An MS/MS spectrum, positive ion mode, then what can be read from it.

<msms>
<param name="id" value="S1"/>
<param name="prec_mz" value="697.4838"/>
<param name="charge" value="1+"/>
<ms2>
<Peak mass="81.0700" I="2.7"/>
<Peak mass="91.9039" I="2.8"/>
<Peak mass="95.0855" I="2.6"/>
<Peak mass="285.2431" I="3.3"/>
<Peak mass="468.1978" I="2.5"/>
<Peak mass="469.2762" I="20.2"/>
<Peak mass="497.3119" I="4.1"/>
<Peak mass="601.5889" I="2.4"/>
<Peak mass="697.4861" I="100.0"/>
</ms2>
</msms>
Fragments with one fitting formula: 95.0855 C7H11+, 81.0700 C6H9+. No confident formula. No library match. RT = 10.4 min

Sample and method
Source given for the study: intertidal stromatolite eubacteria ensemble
Instrument: Q Exactive
Preparation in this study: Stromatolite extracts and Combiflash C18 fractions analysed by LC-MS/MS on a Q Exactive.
Material: stromatolite
Setting: intertidal pool
Flag: 3
Dataset: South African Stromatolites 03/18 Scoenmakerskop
